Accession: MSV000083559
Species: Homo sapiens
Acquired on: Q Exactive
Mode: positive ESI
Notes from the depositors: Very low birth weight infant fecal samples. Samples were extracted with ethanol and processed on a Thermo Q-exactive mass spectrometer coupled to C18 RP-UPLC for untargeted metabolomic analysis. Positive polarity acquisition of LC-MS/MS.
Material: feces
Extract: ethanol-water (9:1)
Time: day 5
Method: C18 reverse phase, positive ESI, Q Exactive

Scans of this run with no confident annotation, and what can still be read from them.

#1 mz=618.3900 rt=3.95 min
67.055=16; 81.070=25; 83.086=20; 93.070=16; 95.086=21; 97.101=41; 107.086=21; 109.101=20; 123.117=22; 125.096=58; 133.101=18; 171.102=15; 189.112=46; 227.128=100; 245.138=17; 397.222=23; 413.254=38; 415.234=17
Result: Ion formula probably C31H56NO11+.
Peak formulas, by exact mass: 415.234 C21H35O8+; 413.254 C22H37O7+; 397.222 C21H33O7+; 245.138 C12H21O5+; 227.128 C12H19O4+; 189.112 C9H17O4+; 171.102 C9H15O3+; 133.101 C10H13+; 125.096 C8H13O+; 123.117 C9H15+; 109.101 C8H13+; 107.086 C8H11+; 97.101 C7H13+; 95.086 C7H11+; 93.070 C7H9+; 83.086 C6H11+; 81.070 C6H9+; 67.055 C5H7+

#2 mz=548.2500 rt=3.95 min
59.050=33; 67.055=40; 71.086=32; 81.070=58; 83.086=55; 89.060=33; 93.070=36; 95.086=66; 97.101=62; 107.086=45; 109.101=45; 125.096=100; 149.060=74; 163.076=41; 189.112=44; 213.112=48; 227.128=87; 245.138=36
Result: Fragments with one fitting formula: 109.101 C8H13+, 107.086 C8H11+, 97.101 C7H13+, 95.086 C7H11+, 93.070 C7H9+, 89.060 C4H9O2+, 83.086 C6H11+, 81.070 C6H9+, 71.086 C5H11+, 67.055 C5H7+, 59.050 C3H7O+. Possible markers: 89.060 (polyethylene glycol unit). Tentative formulas, best first: C28H38NO10+, score 0.21. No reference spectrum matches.

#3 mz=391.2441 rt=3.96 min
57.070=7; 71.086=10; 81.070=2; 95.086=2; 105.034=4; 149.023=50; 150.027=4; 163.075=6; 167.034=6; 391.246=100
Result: C21H36NaO5+; most likely C21H36O5 as [M+Na]+. No structure assigned. A better scan would help confirm this. (p = 0.87).
Peak formulas, by exact mass: 391.246 C21H36NaO5+ (precursor); 167.034 C8H7O4+; 163.075 C10H11O2+; 149.023 C8H5O3+; 105.034 C7H5O+; 95.086 C7H11+; 81.070 C6H9+; 71.086 C5H11+; 57.070 C4H9+

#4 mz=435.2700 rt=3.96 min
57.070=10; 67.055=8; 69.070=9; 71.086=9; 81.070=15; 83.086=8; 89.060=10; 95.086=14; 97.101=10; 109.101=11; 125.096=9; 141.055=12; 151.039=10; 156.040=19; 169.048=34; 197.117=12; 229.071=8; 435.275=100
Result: Ion formula probably C23H40NaO6+. Another ion of the same compound would help confirm this. (p = 0.82).
Peak formulas, by exact mass: 435.275 C23H40NaO6+ (precursor); 229.071 C10H13O6+; 197.117 C11H17O3+; 169.048 C6H10NaO4+; 151.039 C8H7O3+; 141.055 C7H9O3+; 125.096 C8H13O+; 109.101 C8H13+; 97.101 C7H13+; 95.086 C7H11+; 83.086 C6H11+; 81.070 C6H9+; 71.086 C5H11+; 69.070 C5H9+; 67.055 C5H7+; 57.070 C4H9+

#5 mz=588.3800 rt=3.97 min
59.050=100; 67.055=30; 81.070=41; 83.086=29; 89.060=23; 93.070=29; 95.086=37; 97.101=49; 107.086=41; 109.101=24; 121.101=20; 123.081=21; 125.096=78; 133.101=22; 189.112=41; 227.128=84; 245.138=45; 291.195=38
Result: Fragments with one fitting formula: 133.101 C10H13+, 121.101 C9H13+, 109.101 C8H13+, 107.086 C8H11+, 97.101 C7H13+, 95.086 C7H11+, 93.070 C7H9+, 89.060 C4H9O2+, 83.086 C6H11+, 81.070 C6H9+, 67.055 C5H7+, 59.050 C3H7O+. Possible markers: 89.060 (polyethylene glycol unit). No formula scored well. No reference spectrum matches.

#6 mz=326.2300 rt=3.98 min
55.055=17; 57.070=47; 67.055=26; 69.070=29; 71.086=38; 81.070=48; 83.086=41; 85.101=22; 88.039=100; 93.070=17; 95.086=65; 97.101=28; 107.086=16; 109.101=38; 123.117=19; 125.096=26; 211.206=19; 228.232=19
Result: Tentatively N-Myristoyl Aspartic acid, CCCCCCCCCCCCCC(=O)NC(CC(=O)O)C(=O)O or a related isomer (C18H33NO5, [M+H-H2O]+). (p = 0.50).
Peak formulas, by exact mass: 228.232 C14H30NO+ (C4H2O3 lost); 211.206 C14H27O+ (C4H5NO3 lost); 125.096 C8H13O+; 123.117 C9H15+; 109.101 C8H13+; 107.086 C8H11+; 97.101 C7H13+; 95.086 C7H11+; 93.070 C7H9+; 88.039 C3H6NO2+; 85.101 C6H13+; 83.086 C6H11+; 81.070 C6H9+; 71.086 C5H11+; 69.070 C5H9+; 67.055 C5H7+; 57.070 C4H9+; 55.055 C4H7+
Candidates for C18H33NO5 [M+H-H2O]+, with the chance of each: N-Myristoyl Aspartic acid, CCCCCCCCCCCCCC(=O)NC(CC(=O)O)C(=O)O (26%); other (74%)

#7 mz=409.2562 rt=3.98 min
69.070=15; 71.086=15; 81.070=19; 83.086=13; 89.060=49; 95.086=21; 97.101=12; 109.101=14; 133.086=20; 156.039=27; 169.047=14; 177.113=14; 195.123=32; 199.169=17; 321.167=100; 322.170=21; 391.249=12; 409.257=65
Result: Fragments with one fitting formula: 109.101 C8H13+, 97.101 C7H13+, 95.086 C7H11+, 89.060 C4H9O2+, 83.086 C6H11+, 81.070 C6H9+, 71.086 C5H11+, 69.070 C5H9+. Possible markers: 89.060 (polyethylene glycol unit). Tentative formulas, best first: C21H38NaO6+, score 0.38. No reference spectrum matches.

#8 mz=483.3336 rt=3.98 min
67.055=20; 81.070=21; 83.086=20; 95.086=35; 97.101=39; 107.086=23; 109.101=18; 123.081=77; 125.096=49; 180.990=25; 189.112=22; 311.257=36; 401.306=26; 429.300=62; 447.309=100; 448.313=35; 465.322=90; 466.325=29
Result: Ion formula probably C27H47O7+. A better scan would help confirm this. (p = 0.81).
Peak formulas, by exact mass: 465.322 C27H45O6+ (H2O lost); 447.309 C27H43O5+ (2 H2O lost); 429.300 C27H41O4+ (3 H2O lost); 401.306 C26H41O3+ (CH6O4 lost); 311.257 C19H35O3+ (C8H12O4 lost); 189.112 C9H17O4+; 125.096 C8H13O+; 123.081 C8H11O+; 109.101 C8H13+; 107.086 C8H11+; 97.101 C7H13+; 95.086 C7H11+; 83.086 C6H11+; 81.070 C6H9+; 67.055 C5H7+

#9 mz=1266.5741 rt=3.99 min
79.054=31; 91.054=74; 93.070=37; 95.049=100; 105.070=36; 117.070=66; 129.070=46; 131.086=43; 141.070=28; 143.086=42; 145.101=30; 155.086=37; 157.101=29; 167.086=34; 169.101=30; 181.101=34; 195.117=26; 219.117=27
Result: Fragments with one fitting formula: 169.101 C13H13+, 157.101 C12H13+, 155.086 C12H11+, 145.101 C11H13+, 143.086 C11H11+, 141.070 C11H9+, 131.086 C10H11+, 129.070 C10H9+, 117.070 C9H9+, 105.070 C8H9+, 93.070 C7H9+, 91.054 C7H7+, 79.054 C6H7+. Possible markers: 91.054 (benzyl or tropylium). No formula scored well. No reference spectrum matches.

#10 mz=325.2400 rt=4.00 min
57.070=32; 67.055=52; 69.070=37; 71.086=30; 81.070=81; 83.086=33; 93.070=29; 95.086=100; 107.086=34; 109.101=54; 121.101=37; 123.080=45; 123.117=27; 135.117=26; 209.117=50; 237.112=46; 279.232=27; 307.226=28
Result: Ion formula probably C19H33O4+. (p = 0.72).
Peak formulas, by exact mass: 307.226 C19H31O3+ (H2O lost); 279.232 C18H31O2+ (CH2O2 lost); 209.117 C12H17O3+ (C7H16O lost); 135.117 C10H15+ (C9H18O4 lost); 123.117 C9H15+; 123.080 C8H11O+; 121.101 C9H13+; 109.101 C8H13+; 107.086 C8H11+; 95.086 C7H11+; 93.070 C7H9+; 83.086 C6H11+; 81.070 C6H9+; 71.086 C5H11+; 69.070 C5H9+; 67.055 C5H7+; 57.070 C4H9+

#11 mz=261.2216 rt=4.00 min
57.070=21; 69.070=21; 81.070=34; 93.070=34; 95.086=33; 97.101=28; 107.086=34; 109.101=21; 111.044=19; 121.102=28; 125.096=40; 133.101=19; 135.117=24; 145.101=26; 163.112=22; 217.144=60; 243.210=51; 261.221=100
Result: Composition C18H29O+; not identified further. (p = 1.00).
Peak formulas, by exact mass: 261.221 C18H29O+ (precursor); 243.210 C18H27+ (H2O lost); 163.112 C11H15O+ (C7H14 lost); 145.101 C11H13+ (C7H16O lost); 135.117 C10H15+ (C8H14O lost); 133.101 C10H13+ (C8H16O lost); 125.096 C8H13O+ (C10H16 lost); 121.102 C9H13+ (C9H16O lost); 109.101 C8H13+ (C10H16O lost); 107.086 C8H11+ (C10H18O lost); 97.101 C7H13+ (C11H16O lost); 95.086 C7H11+ (C11H18O lost); 93.070 C7H9+ (C11H20O lost); 81.070 C6H9+ (C12H20O lost); 69.070 C5H9+ (C13H20O lost); 57.070 C4H9+

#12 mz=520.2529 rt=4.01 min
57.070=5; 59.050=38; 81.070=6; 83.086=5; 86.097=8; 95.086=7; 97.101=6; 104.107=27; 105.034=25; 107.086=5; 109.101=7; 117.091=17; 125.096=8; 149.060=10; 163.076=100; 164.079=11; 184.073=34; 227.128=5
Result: Fragments with one fitting formula: 109.101 C8H13+, 107.086 C8H11+, 104.107 C5H14NO+, 97.101 C7H13+, 95.086 C7H11+, 86.097 C5H12N+, 83.086 C6H11+, 81.070 C6H9+, 59.050 C3H7O+, 57.070 C4H9+. Possible markers: 104.107 (choline). Tentative formulas, best first: C27H38NO9+, score 0.25. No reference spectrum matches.

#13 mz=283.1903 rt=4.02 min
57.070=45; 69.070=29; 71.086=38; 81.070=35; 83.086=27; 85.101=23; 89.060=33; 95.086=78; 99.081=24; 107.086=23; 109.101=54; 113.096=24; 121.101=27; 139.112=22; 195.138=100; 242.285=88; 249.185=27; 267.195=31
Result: C16H27O4+; most likely C16H26O4 as [M+H]+. No structure assigned. (p = 0.86).
Peak formulas, by exact mass: 195.138 C12H19O2+ (C4H8O2 lost); 139.112 C9H15O+ (C7H12O3 lost); 121.101 C9H13+ (C7H14O4 lost); 113.096 C7H13O+ (C9H14O3 lost); 109.101 C8H13+ (C8H14O4 lost); 107.086 C8H11+ (C8H16O4 lost); 99.081 C6H11O+ (C10H16O3 lost); 95.086 C7H11+ (C9H16O4 lost); 85.101 C6H13+ (C10H14O4 lost); 83.086 C6H11+; 81.070 C6H9+; 71.086 C5H11+; 69.070 C5H9+; 57.070 C4H9+

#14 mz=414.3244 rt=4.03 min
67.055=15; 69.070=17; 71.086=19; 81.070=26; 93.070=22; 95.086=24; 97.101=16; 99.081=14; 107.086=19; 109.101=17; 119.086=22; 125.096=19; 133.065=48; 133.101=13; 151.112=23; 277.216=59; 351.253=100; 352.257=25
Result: Ion formula probably C23H44NO5+. A better scan would help confirm this. (p = 0.80).
Peak formulas, by exact mass: 351.253 C21H35O4+ (C2H9NO lost); 151.112 C10H15O+; 133.101 C10H13+; 133.065 C9H9O+; 125.096 C8H13O+; 119.086 C9H11+; 109.101 C8H13+; 107.086 C8H11+; 99.081 C6H11O+; 97.101 C7H13+; 95.086 C7H11+; 93.070 C7H9+; 81.070 C6H9+; 71.086 C5H11+; 69.070 C5H9+; 67.055 C5H7+

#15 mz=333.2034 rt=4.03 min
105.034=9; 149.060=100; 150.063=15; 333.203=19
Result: Ion formula probably C20H29O4+. May be an in-source fragment. (p = 0.68).
Peak formulas, by exact mass: 333.203 C20H29O4+ (precursor); 149.060 C9H9O2+ (C11H20O2 lost); 105.034 C7H5O+

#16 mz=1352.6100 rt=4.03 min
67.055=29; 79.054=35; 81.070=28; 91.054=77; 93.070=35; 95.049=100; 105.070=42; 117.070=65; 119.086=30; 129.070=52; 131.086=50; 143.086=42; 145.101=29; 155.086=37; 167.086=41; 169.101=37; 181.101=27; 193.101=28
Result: Fragments with one fitting formula: 169.101 C13H13+, 155.086 C12H11+, 145.101 C11H13+, 143.086 C11H11+, 131.086 C10H11+, 129.070 C10H9+, 119.086 C9H11+, 117.070 C9H9+, 105.070 C8H9+, 93.070 C7H9+, 91.054 C7H7+, 81.070 C6H9+, 79.054 C6H7+, 67.055 C5H7+. Possible markers: 91.054 (benzyl or tropylium). No formula scored well. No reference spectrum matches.

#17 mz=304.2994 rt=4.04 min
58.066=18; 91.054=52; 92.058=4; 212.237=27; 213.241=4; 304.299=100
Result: Tentatively Benzododecinium, CCCCCCCCCCCC[N+](C)(C)Cc1ccccc1 or a related isomer (C21H38N, [M]+). Likely class: Benzene and substituted derivatives. (p = 0.55).
Peak formulas, by exact mass: 304.299 C21H38N+ (precursor); 212.237 C14H30N+ (C7H8 lost); 91.054 C7H7+; 58.066 C3H8N+
Candidates for C21H38N [M]+, with the chance of each: Benzododecinium, CCCCCCCCCCCC[N+](C)(C)Cc1ccccc1 (55%); other (45%)

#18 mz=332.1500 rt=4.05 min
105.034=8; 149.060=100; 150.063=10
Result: Tentatively Diethylene glycol dibenzoate, O=C(OCCOCCOC(=O)c1ccccc1)c1ccccc1 (C18H18O5, [M+NH4]+). Likely class: Benzene and substituted derivatives. (p = 0.70).
Peak formulas, by exact mass: 149.060 C9H9O2+ (C9H13NO3 lost); 105.034 C7H5O+
Candidates for C18H18O5 [M+NH4]+, with the chance of each: Diethylene glycol dibenzoate, O=C(OCCOCCOC(=O)c1ccccc1)c1ccccc1 (70%); other (30%)

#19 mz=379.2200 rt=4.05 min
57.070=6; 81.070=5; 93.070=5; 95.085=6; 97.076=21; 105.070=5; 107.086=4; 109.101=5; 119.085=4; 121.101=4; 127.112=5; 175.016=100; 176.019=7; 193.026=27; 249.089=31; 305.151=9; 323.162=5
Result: Fragments with one fitting formula: 97.076 C5H9N2+, 95.085 C7H11+, 93.070 C7H9+, 81.070 C6H9+, 57.070 C4H9+. Tentative formulas, best first: C19H28N6NaO+, score 0.19. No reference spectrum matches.

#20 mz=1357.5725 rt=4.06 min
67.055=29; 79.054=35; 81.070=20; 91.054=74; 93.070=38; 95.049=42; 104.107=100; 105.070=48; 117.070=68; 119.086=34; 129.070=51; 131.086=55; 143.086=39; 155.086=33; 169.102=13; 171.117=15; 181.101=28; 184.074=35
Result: Fragments with one fitting formula: 171.117 C13H15+, 169.102 C13H13+, 155.086 C12H11+, 143.086 C11H11+, 131.086 C10H11+, 129.070 C10H9+, 119.086 C9H11+, 117.070 C9H9+, 105.070 C8H9+, 104.107 C5H14NO+, 93.070 C7H9+, 91.054 C7H7+, 81.070 C6H9+, 79.054 C6H7+, 67.055 C5H7+. Possible markers: 104.107 (choline), 91.054 (benzyl or tropylium). No formula scored well. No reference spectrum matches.

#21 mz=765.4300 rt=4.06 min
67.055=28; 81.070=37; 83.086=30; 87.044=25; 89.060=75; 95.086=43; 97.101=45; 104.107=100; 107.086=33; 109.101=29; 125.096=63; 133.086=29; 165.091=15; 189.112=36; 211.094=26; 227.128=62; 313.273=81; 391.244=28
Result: Fragments with one fitting formula: 109.101 C8H13+, 107.086 C8H11+, 104.107 C5H14NO+, 97.101 C7H13+, 95.086 C7H11+, 89.060 C4H9O2+, 87.044 C4H7O2+, 83.086 C6H11+, 81.070 C6H9+, 67.055 C5H7+. Possible markers: 104.107 (choline), 89.060 (polyethylene glycol unit). No formula scored well. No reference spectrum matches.

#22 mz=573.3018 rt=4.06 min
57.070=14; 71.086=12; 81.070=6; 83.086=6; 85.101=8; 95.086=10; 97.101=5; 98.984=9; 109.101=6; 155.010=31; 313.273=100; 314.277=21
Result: Probably LPI 16:0, C25H49O12P, as [M+H]+. (p = 0.77).
Peak formulas, by exact mass: 313.273 C19H37O3+; 155.010 C3H8O5P+; 109.101 C8H13+; 98.984 H4O4P+; 97.101 C7H13+; 95.086 C7H11+; 85.101 C6H13+; 83.086 C6H11+; 81.070 C6H9+; 71.086 C5H11+; 57.070 C4H9+

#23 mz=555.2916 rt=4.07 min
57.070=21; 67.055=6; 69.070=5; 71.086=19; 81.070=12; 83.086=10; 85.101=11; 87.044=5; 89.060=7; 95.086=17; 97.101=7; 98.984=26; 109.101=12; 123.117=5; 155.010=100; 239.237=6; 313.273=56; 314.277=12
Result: Probably LPI 16:0, C25H49O12P, as [M+H-H2O]+. (p = 0.81).
Peak formulas, by exact mass: 313.273 C19H37O3+; 239.237 C16H31O+; 155.010 C3H8O5P+; 123.117 C9H15+; 109.101 C8H13+; 98.984 H4O4P+; 97.101 C7H13+; 95.086 C7H11+; 89.060 C4H9O2+; 87.044 C4H7O2+; 85.101 C6H13+; 83.086 C6H11+; 81.070 C6H9+; 71.086 C5H11+; 69.070 C5H9+; 67.055 C5H7+; 57.070 C4H9+

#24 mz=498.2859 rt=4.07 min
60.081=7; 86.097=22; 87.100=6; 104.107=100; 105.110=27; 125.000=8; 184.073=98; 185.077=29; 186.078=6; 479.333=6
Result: Fragments with one fitting formula: 104.107 C5H14NO+, 86.097 C5H12N+, 60.081 C3H10N+. Possible markers: 104.107 (choline). No formula scored well. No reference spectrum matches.

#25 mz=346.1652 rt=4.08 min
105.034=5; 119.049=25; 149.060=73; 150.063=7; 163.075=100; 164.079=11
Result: Tentatively 2-(2-benzoyloxyethoxy)ethyl 4-methylbenzoate, Cc1ccc(C(=O)OCCOCCOC(=O)c2ccccc2)cc1 or a related isomer (C19H20O5, [M+NH4]+). Likely class: Benzene and substituted derivatives. (p = 0.51).
Peak formulas, by exact mass: 163.075 C10H11O2+ (C9H13NO3 lost); 149.060 C9H9O2+ (C10H15NO3 lost); 119.049 C8H7O+; 105.034 C7H5O+
Candidates for C19H20O5 [M+NH4]+, with the chance of each: 2-(2-benzoyloxyethoxy)ethyl 4-methylbenzoate, Cc1ccc(C(=O)OCCOCCOC(=O)c2ccccc2)cc1 (39%); Cc1cccc(C(=O)OCCOCCOC(=O)c2ccccc2)c1 (in silico) (4%); other (57%)
